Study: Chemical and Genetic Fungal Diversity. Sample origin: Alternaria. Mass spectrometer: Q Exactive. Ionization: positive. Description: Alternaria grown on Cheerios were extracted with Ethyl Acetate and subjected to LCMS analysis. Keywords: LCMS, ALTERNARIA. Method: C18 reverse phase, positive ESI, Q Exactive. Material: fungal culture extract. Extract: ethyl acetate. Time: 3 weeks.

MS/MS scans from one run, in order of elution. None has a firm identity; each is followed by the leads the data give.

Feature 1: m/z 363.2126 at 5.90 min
81.070, 1 = C6H9+
95.049, 1 = C6H7O+
95.085, 1 = C7H11+
123.044, 1 = C7H7O2+
277.141, 2 = C14H22NaO4+ (C5H10O lost)
344.257, 1
345.204, 2 = C19H30NaO4+ (H2O lost)
363.214, 100 = precursor
Assignment: Tentative composition C19H32NaO5+. This scan alone may not settle the call.

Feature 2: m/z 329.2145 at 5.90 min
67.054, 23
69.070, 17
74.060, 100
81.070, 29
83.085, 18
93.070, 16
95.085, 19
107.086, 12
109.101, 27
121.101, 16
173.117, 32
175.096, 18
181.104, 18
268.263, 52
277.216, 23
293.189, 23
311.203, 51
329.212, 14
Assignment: Neutral losses: H2O to 311.203. Small ions: 173.117 C9H17O3+, 109.101 C8H13+, 107.086 C8H11+, 95.085 C7H11+, 93.070 C7H9+, 83.085 C6H11+, 81.070 C6H9+, 74.060 C3H8NO+, 69.070 C5H9+, 67.054 C5H7+.

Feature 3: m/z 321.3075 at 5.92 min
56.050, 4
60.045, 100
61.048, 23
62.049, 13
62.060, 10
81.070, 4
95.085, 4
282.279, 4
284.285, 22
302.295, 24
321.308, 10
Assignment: Small ions: 62.060 C2H8NO+, 60.045 C2H6NO+.

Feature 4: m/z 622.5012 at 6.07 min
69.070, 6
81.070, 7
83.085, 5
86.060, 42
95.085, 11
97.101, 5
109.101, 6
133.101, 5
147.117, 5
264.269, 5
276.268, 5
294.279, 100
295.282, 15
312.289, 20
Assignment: Small ions: 133.101 C10H13+, 109.101 C8H13+, 95.085 C7H11+, 86.060 C4H8NO+, 83.085 C6H11+, 81.070 C6H9+, 69.070 C5H9+.

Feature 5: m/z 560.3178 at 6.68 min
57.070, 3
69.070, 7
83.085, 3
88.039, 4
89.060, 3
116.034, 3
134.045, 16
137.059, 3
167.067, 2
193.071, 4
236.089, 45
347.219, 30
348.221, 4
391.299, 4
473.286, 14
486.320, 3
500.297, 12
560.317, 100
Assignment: Tentative formulas, best first: C29H47NNaO8+ (score 0.15, explains 96%). Neutral losses: C2H4O2 to 500.297. Small ions: 116.034 C4H6NO3+, 89.060 C4H9O2+, 88.039 C3H6NO2+, 83.085 C6H11+, 69.070 C5H9+, 57.070 C4H9+.

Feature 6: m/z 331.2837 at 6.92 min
57.070, 44 = C4H9+
67.054, 26 = C5H7+
69.070, 100 = C5H9+
71.085, 35 = C5H11+
81.070, 55 = C6H9+
83.085, 70 = C6H11+
93.070, 35 = C7H9+
95.085, 63 = C7H11+
97.101, 48 = C7H13+
107.085, 34 = C8H11+
109.101, 80 = C8H13+
121.101, 37
123.117, 27 = C9H15+
133.101, 25 = C10H13+
135.117, 33 = C10H15+
149.132, 45 = C11H17+
177.091, 32
315.231, 60
Assignment: Tentatively methyl 10,18-dihydroxyoctadecanoate, COC(=O)CCCCCCCCC(O)CCCCCCCCO or a related isomer (C19H38O4, [M+H]+).
Ranked candidates for C19H38O4 [M+H]+: methyl 9,18-dihydroxyoctadecanoate, COC(=O)CCCCCCCC(O)CCCCCCCCCO (0.18) | methyl 10,18-dihydroxyoctadecanoate, COC(=O)CCCCCCCCC(O)CCCCCCCCO (0.16) | methyl 9,10-dihydroxyoctadecanoate, CCCCCCCCC(O)C(O)CCCCCCCC(=O)OC (0.04) | not listed (0.62)

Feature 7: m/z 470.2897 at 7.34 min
69.070, 75 = C5H9+
81.070, 20 = C6H9+
83.049, 22 = C5H7O+
83.085, 30 = C6H11+
95.085, 21 = C7H11+
97.065, 21 = C6H9O+
100.039, 100 = C4H6NO2+
107.085, 20 = C8H11+
128.070, 32 = C6H10NO2+
153.054, 28 = C8H9O3+
271.206, 23 = C19H27O+
379.263, 21 = C26H35O2+ (C2H5NO3 lost)
416.258, 29 = C28H34NO2+ (3 H2O lost)
424.284, 24 = C27H38NO3+ (CH2O2 lost)
429.299, 90
434.269, 23 = C28H36NO3+ (2 H2O lost)
452.279, 36 = C28H38NO4+ (H2O lost)
470.286, 30 = precursor
Assignment: Tentative composition C28H40NO5+. This scan alone may not settle the call.

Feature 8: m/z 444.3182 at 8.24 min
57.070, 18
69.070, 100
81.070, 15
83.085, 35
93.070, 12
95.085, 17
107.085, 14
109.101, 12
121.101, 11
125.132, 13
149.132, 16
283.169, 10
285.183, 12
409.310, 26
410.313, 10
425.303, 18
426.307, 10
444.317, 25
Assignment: Tentative composition C28H43O4+. The selected precursor is its M+1 isotope peak.
